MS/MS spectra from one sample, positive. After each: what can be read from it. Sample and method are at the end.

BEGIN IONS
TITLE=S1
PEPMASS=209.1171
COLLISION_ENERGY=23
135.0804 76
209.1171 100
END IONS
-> Ion C12H17O3+, likely [M+H]+ of C12H16O3; structure open. Confidence 0.84. tR 12.1 min.
Peak formulas, by exact mass: m/z 135.0804 C9H11O+ (C3H6O2 lost) | m/z 209.1171 C12H17O3+ (precursor)

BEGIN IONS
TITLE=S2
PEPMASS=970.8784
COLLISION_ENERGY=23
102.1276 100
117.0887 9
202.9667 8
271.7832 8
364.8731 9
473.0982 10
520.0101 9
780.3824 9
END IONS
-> Best ion formula, uncertain: C62H116NO6+. Confidence 0.88. tR 12.0 min.

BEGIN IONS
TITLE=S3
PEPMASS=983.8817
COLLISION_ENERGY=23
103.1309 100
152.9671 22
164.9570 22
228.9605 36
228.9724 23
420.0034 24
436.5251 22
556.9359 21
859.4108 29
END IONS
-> Best ion formula, uncertain: C63H116NO6+. The selected precursor is its M+1 isotope peak. tR 12.0 min.

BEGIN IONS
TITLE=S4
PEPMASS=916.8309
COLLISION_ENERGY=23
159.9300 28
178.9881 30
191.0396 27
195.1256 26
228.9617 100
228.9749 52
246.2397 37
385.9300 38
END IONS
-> Best ion formula, uncertain: C58H110NO6+. A better scan would help confirm this. tR 12.0 min.

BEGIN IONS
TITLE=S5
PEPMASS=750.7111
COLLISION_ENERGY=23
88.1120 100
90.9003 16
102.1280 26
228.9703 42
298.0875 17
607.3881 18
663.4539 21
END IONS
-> Best ion formula, uncertain: C51H92NO2+. Confidence 0.77. tR 11.9 min.

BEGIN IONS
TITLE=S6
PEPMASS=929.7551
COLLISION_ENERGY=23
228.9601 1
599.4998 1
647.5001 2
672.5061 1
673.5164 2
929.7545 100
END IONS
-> Best ion formula, uncertain: C59H102NaO6+. tR 12.0 min.
Peak formulas, by exact mass: m/z 599.4998 C37H68NaO4+ | m/z 647.5001 C41H68NaO4+ | m/z 673.5164 C43H70NaO4+ | m/z 929.7545 C59H102NaO6+ (precursor)

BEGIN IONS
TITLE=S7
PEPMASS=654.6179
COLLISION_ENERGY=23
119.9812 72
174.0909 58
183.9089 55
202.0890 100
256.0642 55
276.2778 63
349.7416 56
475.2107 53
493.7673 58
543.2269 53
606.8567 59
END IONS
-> Best ion formula, uncertain: C44H80NO2+. This ion alone may not settle the call. Some main peaks are unassigned, so the spectrum may be mixed. tR 12.1 min.

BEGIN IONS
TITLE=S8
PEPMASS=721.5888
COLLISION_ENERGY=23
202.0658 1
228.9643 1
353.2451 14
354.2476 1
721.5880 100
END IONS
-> A weak lead: CE 22:5, C49H78O2, [M+Na]+. This ion alone may not settle the call. Confidence 0.69. tR 12.1 min.
Peak formulas, by exact mass: m/z 353.2451 C22H34NaO2+ | m/z 721.5880 C49H78NaO2+ (precursor)

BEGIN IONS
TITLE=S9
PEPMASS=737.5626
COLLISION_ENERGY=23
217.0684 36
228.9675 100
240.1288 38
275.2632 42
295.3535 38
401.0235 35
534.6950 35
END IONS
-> Best ion formula, uncertain: C49H78KO2+. This ion alone may not settle the call. tR 11.9 min.

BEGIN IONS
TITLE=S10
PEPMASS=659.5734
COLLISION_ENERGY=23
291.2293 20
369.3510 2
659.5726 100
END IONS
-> A weak lead: CE 17:1, C44H76O2, [M+Na]+. Confidence 0.53. tR 12.0 min.
Peak formulas, by exact mass: m/z 291.2293 C17H32NaO2+ | m/z 369.3510 C27H45+ | m/z 659.5726 C44H76NaO2+ (precursor)

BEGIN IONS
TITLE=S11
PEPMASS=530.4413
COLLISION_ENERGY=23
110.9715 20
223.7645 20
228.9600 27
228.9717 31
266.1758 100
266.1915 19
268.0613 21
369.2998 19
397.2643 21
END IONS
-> Best ion formula, uncertain: C30H60NO6+. tR 12.0 min.

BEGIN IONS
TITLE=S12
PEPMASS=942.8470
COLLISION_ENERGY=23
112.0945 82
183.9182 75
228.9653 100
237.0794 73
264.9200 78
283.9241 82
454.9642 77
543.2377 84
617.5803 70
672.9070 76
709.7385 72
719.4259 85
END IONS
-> Best ion formula, uncertain: C60H112NO6+. tR 12.1 min.

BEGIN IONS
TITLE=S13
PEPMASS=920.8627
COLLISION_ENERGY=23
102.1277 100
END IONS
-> Ion formula C58H114NO6+; adduct and structure open. A better scan would help confirm this. Confidence 0.95. tR 12.0 min.

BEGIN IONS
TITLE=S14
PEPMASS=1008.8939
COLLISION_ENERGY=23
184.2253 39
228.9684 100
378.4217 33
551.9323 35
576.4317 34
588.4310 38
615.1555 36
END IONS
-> Best ion formula, uncertain: C65H118NO6+. Some main peaks are unassigned, so the spectrum may be mixed. tR 12.0 min.

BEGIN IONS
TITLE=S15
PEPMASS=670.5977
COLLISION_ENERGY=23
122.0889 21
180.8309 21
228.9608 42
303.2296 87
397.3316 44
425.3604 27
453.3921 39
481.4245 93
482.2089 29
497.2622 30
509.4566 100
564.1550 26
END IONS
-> Ion C40H80NO6+, likely [M+NH4]+ of C40H76O6; structure open. tR 11.9 min.

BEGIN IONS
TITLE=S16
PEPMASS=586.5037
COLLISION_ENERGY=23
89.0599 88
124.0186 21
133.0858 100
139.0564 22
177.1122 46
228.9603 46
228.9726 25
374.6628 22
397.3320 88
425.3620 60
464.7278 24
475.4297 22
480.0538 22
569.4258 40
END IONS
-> Best ion formula, uncertain: C34H68NO6+. tR 11.9 min.
Peak formulas, by exact mass: m/z 397.3320 C24H45O4+ (C10H23NO2 lost) | m/z 425.3620 C26H49O4+ (C8H19NO2 lost)

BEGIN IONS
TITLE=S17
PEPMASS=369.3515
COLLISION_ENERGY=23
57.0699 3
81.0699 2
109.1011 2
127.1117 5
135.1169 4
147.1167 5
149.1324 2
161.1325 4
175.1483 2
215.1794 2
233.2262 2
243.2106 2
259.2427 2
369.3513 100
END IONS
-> Ion formula C27H45+; adduct and structure open. Confidence 1.00. tR 12.0 min.
Peak formulas, by exact mass: m/z 57.0699 C4H9+ | m/z 81.0699 C6H9+ | m/z 109.1011 C8H13+ | m/z 135.1169 C10H15+ | m/z 147.1167 C11H15+ | m/z 149.1324 C11H17+ | m/z 161.1325 C12H17+ | m/z 175.1483 C13H19+ (C14H26 lost) | m/z 215.1794 C16H23+ (C11H22 lost) | m/z 233.2262 C17H29+ (C10H16 lost) | m/z 243.2106 C18H27+ (C9H18 lost) | m/z 259.2427 C19H31+ (C8H14 lost) | m/z 369.3513 C27H45+ (precursor)

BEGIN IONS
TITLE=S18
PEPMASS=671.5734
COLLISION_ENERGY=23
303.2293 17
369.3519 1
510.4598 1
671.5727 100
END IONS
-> Likely the lipid CE 18:2 (C45H76O2, [M+Na]+). Confidence 0.74. tR 11.9 min.
Peak formulas, by exact mass: m/z 303.2293 C18H32NaO2+ | m/z 369.3519 C27H45+ | m/z 671.5727 C45H76NaO2+ (precursor)

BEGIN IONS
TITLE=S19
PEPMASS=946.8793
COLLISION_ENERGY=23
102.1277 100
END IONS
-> Best ion formula, uncertain: C60H116NO6+. Confidence 0.81. tR 12.1 min.

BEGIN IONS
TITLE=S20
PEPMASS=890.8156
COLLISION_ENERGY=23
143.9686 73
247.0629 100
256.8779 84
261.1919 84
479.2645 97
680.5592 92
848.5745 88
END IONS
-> Best ion formula, uncertain: C56H108NO6+. tR 11.9 min.

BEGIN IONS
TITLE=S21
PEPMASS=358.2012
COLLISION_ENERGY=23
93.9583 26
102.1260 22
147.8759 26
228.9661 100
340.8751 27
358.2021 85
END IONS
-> Best ion formula, uncertain: C21H28NO4+. A better scan would help confirm this. tR 12.0 min.

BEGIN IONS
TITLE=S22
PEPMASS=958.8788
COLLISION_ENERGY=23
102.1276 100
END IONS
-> Best ion formula, uncertain: C61H116NO6+. Confidence 0.67. tR 11.9 min.

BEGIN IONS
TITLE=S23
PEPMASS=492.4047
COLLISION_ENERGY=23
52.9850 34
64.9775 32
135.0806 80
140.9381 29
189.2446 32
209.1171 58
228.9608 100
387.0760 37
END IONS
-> Best ion formula, uncertain: C30H54NO4+. A better scan would help confirm this. Some main peaks are unassigned, so the spectrum may be mixed. tR 12.0 min.

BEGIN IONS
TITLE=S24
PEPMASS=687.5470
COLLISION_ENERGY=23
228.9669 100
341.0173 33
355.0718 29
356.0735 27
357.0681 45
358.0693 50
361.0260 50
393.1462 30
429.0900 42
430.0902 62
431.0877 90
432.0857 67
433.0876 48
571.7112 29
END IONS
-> Best ion formula, uncertain: C45H76KO2+. This ion alone may not settle the call. Some main peaks are unassigned, so the spectrum may be mixed. tR 12.0 min.

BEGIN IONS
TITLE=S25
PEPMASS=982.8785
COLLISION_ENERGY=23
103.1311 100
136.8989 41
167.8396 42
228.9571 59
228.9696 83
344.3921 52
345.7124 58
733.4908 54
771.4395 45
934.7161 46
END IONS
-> Best ion formula, uncertain: C63H116NO6+. Some main peaks are unassigned, so the spectrum may be mixed. tR 11.9 min.

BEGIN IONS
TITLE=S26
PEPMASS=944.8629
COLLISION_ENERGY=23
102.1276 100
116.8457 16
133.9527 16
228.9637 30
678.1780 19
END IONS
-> Best ion formula, uncertain: C60H114NO6+. Confidence 0.84. tR 12.0 min.

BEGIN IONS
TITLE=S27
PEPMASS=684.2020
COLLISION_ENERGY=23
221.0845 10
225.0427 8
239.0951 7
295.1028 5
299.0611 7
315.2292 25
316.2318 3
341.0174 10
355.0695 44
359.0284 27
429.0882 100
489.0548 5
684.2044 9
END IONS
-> Reads as siloxane background ion. Confidence 0.95. The spectrum may be mixed. tR 12.0 min.

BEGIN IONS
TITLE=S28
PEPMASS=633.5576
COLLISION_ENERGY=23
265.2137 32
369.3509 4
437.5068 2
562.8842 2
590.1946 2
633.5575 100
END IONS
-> Ranked ion formulas (unconfirmed): C42H74NaO2+ (77% of fragment height). tR 12.0 min.

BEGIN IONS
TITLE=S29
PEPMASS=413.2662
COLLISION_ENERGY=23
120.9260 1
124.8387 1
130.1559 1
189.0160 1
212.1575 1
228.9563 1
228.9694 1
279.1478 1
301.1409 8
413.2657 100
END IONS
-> [M+Na]+ of C24H38O4; a weak lead is Dioctyl Phthalate, CCCCCCCCOC(=O)c1ccccc1C(=O)OCCCCCCCC or something close to it. Confidence 0.55. tR 12.0 min.
Peak formulas, by exact mass: m/z 189.0160 C8H6NaO4+ | m/z 301.1409 C16H22NaO4+ (C8H16 lost) | m/z 413.2657 C24H38NaO4+ (precursor)
Possible structures for C24H38O4 [M+Na]+ (probability): 0.55 Dioctyl Phthalate, CCCCCCCCOC(=O)c1ccccc1C(=O)OCCCCCCCC | 0.17 Diisooctyl phthalate, CC(C)CCCCCOC(=O)c1ccccc1C(=O)OCCCCCC(C)C | 0.28 none of these

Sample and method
Species: Homo sapiens
Instrument: Thermo Orbitrap Exploris 240
Sample: time: 24 hours post infection; material: cultured fibroblast cells; strain: HFF-hTERT fibroblasts; treatment: mock infection; chromatography: Reversed phase; Phenomenex Kinetex C18 (100 x 2.1mm,2.6um)
Data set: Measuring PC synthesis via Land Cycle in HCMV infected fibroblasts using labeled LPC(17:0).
